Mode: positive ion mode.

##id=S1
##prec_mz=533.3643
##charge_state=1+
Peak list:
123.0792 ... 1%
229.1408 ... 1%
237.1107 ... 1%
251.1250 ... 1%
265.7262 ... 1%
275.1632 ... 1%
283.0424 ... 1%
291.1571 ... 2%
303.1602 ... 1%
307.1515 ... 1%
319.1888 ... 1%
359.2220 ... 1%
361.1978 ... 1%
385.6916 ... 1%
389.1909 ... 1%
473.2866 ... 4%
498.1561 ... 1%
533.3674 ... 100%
Composition C26H54NaO9+; not identified further. This ion alone may not settle the call. Retention 9.0 min.

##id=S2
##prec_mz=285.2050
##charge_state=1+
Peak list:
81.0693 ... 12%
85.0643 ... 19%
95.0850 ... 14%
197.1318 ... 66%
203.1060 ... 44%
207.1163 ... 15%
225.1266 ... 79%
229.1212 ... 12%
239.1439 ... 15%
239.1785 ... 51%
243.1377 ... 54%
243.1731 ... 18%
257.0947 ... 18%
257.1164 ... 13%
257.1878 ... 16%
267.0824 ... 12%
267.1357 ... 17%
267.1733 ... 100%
Tentative composition C16H29O4+. This ion alone may not settle the call. Retention 8.6 min.

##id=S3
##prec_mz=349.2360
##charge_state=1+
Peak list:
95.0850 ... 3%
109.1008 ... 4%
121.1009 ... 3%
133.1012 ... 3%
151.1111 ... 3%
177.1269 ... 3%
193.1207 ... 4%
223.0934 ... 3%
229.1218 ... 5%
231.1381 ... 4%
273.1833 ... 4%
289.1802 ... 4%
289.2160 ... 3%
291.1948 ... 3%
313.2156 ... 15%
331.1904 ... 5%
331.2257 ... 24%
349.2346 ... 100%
[M+H]+ of C21H32O4; a weak lead is Cannabiripsol, CCCCCc1cc(O)c2c(c1)OC(C)(C)C1CCC(C)(O)C(O)C21 or something close to it. Retention 8.7 min.
Possible structures for C21H32O4 [M+H]+ (probability): 0.41 Cannabiripsol, CCCCCc1cc(O)c2c(c1)OC(C)(C)C1CCC(C)(O)C(O)C21; 0.59 something else
Peak assignments: 95.0850 C7H11+; 109.1008 C8H13+; 121.1009 C9H13+; 133.1012 C10H13+; 151.1111 C10H15O+ (C11H18O3 lost); 177.1269 C12H17O+ (C9H16O3 lost); 193.1207 C12H17O2+ (C9H16O2 lost); 231.1381 C15H19O2+ (C6H14O2 lost); 273.1833 C18H25O2+ (C3H8O2 lost); 289.2160 C19H29O2+ (C2H4O2 lost); 291.1948 C18H27O3+ (C3H6O lost); 313.2156 C21H29O2+ (2 H2O lost); 331.2257 C21H31O3+ (H2O lost); 349.2346 C21H33O4+ (precursor)

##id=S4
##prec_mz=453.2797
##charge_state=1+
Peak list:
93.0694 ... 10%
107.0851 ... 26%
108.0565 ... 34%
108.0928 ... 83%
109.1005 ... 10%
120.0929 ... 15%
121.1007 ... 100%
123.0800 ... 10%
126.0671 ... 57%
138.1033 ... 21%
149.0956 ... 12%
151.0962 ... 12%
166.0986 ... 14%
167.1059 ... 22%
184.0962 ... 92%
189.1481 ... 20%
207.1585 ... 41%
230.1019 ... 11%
Formula candidates: C20H41N2O9+ (score 0.32, explains 100%). Low-mass fragments fit 151.0962 C6H15O4+, 149.0956 C10H13O+, 123.0800 C8H11O+, 121.1007 C9H13+, 109.1005 C8H13+, 107.0851 C8H11+, 93.0694 C7H9+. Retention 8.8 min.

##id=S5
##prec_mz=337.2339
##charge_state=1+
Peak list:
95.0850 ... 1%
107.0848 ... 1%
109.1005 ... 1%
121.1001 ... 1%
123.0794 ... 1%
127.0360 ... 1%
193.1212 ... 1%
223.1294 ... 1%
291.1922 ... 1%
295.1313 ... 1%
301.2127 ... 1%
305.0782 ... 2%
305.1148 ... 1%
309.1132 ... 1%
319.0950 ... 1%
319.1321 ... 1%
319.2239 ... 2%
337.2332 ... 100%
Tentative composition C18H34NaO4+. Retention 8.6 min.
Peak assignments: 95.0850 C7H11+; 107.0848 C8H11+; 109.1005 C8H13+; 121.1001 C9H13+; 123.0794 C8H11O+; 127.0360 C4H8NaO3+; 223.1294 C11H20NaO3+ (C7H14O lost); 291.1922 C16H28NaO3+ (C2H6O lost); 319.2239 C18H32NaO3+ (H2O lost); 337.2332 C18H34NaO4+ (precursor)

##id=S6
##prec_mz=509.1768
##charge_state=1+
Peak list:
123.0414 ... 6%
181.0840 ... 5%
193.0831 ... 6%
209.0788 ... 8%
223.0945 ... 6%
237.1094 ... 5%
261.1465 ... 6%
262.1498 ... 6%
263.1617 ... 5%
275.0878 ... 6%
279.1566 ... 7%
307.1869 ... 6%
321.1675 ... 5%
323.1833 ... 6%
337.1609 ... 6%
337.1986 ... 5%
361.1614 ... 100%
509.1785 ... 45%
Unknown. Retention 8.3 min.

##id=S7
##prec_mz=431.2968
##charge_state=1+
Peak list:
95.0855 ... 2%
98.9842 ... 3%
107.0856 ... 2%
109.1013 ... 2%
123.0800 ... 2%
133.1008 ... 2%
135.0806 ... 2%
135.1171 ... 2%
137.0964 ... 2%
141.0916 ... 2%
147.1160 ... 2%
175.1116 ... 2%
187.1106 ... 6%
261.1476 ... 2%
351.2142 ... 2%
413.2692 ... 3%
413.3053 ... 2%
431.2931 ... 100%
Low-mass fragments fit 147.1160 C11H15+, 133.1008 C10H13+, 123.0800 C8H11O+, 109.1013 C8H13+, 107.0856 C8H11+, 95.0855 C7H11+. Retention 9.1 min.

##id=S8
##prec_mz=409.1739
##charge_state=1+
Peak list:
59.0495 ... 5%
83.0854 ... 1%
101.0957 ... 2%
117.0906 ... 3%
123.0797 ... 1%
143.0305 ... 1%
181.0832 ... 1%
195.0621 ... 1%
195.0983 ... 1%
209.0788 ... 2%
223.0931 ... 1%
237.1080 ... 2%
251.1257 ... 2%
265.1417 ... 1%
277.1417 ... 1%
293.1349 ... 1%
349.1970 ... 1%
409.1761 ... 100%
Low-mass fragments fit 123.0797 C8H11O+, 117.0906 C6H13O2+, 101.0957 C6H13O+, 83.0854 C6H11+. Retention 8.4 min.

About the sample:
Source given for the study: environmental samples
MS platform: LTQ Orbitrap Elite
Latitude and longitude as deposited: 32.63 N, 117.14 W
Method: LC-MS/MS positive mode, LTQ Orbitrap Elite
Setting: coastal air
Material: aerosol
Dataset: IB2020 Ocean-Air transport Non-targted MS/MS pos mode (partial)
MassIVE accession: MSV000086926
